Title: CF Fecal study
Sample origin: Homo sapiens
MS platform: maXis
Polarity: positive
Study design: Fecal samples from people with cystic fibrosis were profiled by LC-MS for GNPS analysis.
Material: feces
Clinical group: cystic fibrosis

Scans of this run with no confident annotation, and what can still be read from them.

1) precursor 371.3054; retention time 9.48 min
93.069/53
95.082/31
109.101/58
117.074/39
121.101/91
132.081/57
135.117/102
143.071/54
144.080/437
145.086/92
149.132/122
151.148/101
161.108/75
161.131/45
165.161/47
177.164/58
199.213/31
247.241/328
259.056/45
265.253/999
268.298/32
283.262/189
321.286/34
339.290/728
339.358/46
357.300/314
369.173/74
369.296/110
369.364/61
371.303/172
Fragments with one fitting formula: 151.148 C11H19+, 149.132 C11H17+, 144.080 C10H10N+, 143.071 C7H11O3+, 135.117 C10H15+, 132.081 C9H10N+, 121.101 C9H13+, 109.101 C8H13+, 93.069 C7H9+.

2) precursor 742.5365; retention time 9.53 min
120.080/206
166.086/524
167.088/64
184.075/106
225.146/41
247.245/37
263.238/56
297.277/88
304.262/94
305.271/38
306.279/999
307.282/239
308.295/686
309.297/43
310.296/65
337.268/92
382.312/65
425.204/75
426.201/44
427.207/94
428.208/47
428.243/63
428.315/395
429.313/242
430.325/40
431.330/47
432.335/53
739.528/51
[M+H]+ of C41H76NO8P; probably LNAPE 18:1/N-18:2, CCCCCC=CCC=CCCCCCCCC(=O)NCCOP(=O)(O)OCC(O)COC(=O)CCCCCCCC=CCCCCCCCC or a near isomer. Confidence 0.76.
Peak formulas, by exact mass: 166.086: C9H12NO2+; 184.075: C12H10NO+; 263.238: C18H31O+; 304.262: C20H34NO+; 306.279: C20H36NO+; 308.295: C20H38NO+; 382.312: C26H40NO+; 428.243: C18H39NO8P+; 428.315: C20H47NO6P+; 429.313: C24H46O4P+; 431.330: C24H48O4P+
Candidates for C41H76NO8P [M+H]+, with the chance of each: LNAPE 18:1/N-18:2, CCCCCC=CCC=CCCCCCCCC(=O)NCCOP(=O)(O)OCC(O)COC(=O)CCCCCCCC=CCCCCCCCC: 0.16; LNAPE 36:3|LNAPE 18:2/N-18:1, CCCCCC=CCC=CCCCCCCCC(=O)OCC(O)COP(=O)(O)OCCNC(=O)CCCCCCCC=CCCCCCCCC: 0.08; CCCCCC=CCC=CCCCCCCCC(=O)NCCOP(=O)(O)OCC(O)COC(=O)CCCCCCCCCC=CCCCCCC: 0.07; CCCCCC=CCC=CCCCCCCCC(=O)NCCOP(=O)(O)OCC(COC=CCCCCCCCCCCCCCC)OC(C)=O: 0.06; CCCCCC=CCC=CCCCCCCCC(=O)NCCOP(=O)(O)OCC(COC=CCCCCCCCCCCC(C)C)OC(=O)CC: 0.06; other: 0.57

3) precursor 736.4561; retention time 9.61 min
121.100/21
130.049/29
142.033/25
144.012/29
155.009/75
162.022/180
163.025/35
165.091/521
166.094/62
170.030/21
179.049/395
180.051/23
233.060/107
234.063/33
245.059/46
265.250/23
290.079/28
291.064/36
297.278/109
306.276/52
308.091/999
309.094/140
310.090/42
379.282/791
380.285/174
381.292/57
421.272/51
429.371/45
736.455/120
Ion C39H66N3O8S+, likely [M+H]+ of C39H65N3O8S; structure open. Confidence 0.86.
Peak formulas, by exact mass: 155.009: C5H3N2O4+; 162.022: C5H8NO3S+; 165.091: C10H13O2+; 297.278: C19H37O2+; 306.276: C15H36N3O3+; 310.090: C18H16NO2S+; 429.371: C29H49O2+; 736.455: C39H66N3O8S+ (precursor)

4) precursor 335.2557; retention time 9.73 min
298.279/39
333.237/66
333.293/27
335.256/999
Ion formula probably C19H36NaO3+. This ion alone may not settle the call.

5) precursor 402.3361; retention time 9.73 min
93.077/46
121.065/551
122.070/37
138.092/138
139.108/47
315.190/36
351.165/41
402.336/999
Tentatively the lipid FA 18:1 amide of tyramine (C26H43NO2, [M+H]+). Confidence 0.56.
Peak formulas, by exact mass: 121.065: C8H9O+; 138.092: C8H12NO+; 402.336: C26H44NO2+ (precursor)

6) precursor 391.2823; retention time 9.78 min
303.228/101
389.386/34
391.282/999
Ion formula probably C22H40NaO4+. This scan alone may not settle the call. Confidence 0.70.
Peak formulas, by exact mass: 303.228: C18H32NaO2+; 391.282: C22H40NaO4+ (precursor)

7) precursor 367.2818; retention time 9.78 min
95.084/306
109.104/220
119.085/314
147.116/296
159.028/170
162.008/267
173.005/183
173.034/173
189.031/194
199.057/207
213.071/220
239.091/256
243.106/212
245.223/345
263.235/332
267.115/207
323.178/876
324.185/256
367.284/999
Ion formula probably C20H40NaO4+. This ion alone may not settle the call.

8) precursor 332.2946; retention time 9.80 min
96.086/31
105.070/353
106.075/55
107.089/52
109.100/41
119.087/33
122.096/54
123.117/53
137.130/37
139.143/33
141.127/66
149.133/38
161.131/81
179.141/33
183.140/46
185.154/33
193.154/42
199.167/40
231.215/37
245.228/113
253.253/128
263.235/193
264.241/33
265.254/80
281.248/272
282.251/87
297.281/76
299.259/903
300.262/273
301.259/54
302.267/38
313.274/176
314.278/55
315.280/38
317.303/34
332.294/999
Fragments with one fitting formula: 123.117 C9H15+, 122.096 C8H12N+, 105.070 C8H9+.

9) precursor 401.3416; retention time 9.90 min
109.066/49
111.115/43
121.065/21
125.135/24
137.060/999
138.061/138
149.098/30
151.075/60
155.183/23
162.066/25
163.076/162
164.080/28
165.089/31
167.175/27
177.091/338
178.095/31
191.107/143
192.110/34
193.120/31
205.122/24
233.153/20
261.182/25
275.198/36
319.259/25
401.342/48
Ion C27H45O2+, likely [M+H]+ of C27H44O2; structure open. Likely class: Prenol lipids. This scan alone may not settle the call. Confidence 0.78.
Peak formulas, by exact mass: 137.060: C8H9O2+; 151.075: C9H11O2+; 163.076: C10H11O2+; 177.091: C11H13O2+; 191.107: C12H15O2+; 401.342: C27H45O2+ (precursor)
Candidates for C27H44O2 [M+H]+, with the chance of each: CC(=CCCC(C)CCCC1(C)CCc2cc(O)cc(C)c2O1)CCCC(C)C: 0.30; other: 0.70

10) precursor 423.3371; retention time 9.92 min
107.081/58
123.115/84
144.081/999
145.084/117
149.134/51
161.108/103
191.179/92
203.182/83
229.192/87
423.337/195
Fragments with one fitting formula: 144.081 C10H10N+, 107.081 C3H11N2O2+.

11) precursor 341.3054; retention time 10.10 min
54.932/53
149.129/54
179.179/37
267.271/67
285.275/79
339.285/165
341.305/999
Ion formula probably C21H41O3+.

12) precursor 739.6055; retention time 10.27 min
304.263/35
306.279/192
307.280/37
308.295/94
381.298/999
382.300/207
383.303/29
Ion formula probably C42H84NaO8+. Confidence 0.88.

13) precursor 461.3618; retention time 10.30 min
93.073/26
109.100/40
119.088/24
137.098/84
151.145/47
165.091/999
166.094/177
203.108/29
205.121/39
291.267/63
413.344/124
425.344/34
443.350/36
Ion C29H49O4+, likely [M+H]+ of C29H48O4; structure open. This scan alone may not settle the call. Confidence 0.76.
Peak formulas, by exact mass: 165.091: C10H13O2+; 291.267: C20H35O+
Candidates for C29H48O4 [M+H]+, with the chance of each: 13'-carboxy-alpha-tocopherol, Cc1c(C)c2c(c(C)c1O)CCC(C)(CCCC(C)CCCC(C)CCCC(C)C(=O)O)O2: 0.33; other: 0.67

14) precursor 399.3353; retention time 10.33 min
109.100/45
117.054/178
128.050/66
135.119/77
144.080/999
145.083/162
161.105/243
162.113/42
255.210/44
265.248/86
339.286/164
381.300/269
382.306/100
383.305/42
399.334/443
Tentative formulas, best first: C26H43N2O+, score 0.55; C21H43N4O3+, score 0.43. The first would be C26H42N2O as [M+H]+. Assuming C26H43N2O+: assigned ions: 255.210 C19H27+, 144.080 C10H10N+, 128.050 C9H6N+, 109.100 C8H13+. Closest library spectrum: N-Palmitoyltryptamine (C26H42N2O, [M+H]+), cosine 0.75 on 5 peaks; too weak to name it.

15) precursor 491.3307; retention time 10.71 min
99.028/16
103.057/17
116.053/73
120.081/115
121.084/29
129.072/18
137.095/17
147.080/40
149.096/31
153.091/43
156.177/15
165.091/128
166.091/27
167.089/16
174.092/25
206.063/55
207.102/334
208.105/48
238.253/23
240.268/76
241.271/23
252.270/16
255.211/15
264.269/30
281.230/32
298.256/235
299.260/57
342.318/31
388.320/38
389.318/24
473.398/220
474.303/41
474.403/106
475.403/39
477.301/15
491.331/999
Precursor loses NH3 to 474.303. Fragments with one fitting formula: 120.081 C8H10N+. Commonly read as 120.081 (phenylalanine immonium), though other structures fit.

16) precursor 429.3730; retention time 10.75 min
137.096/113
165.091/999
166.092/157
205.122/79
Ion C29H49O2+, likely [M+H]+ of C29H48O2; structure open. Confidence 0.85.
Peak formulas, by exact mass: 137.096: C9H13O+; 165.091: C10H13O2+; 205.122: C13H17O2+
Candidates for C29H48O2 [M+H]+, with the chance of each: Cc1c(C)c2c(c(C)c1O)CCC(C)(C=CCC(C)CCCC(C)CCCC(C)C)O2: 0.19; Cc1c(C)c2c(c(C)c1O)CCC(C)(CCCC(C)CCCC(C)CCC1CC1C)O2: 0.05; C=C(C)C(CCC(C)CCCC(C)C)CCC1(C)CCc2c(C)c(O)c(C)c(C)c2O1: 0.04; CCCCCCCCCCCCCC=CCC1(C)CCc2c(C)c(O)c(C)c(C)c2O1: 0.03; other: 0.69
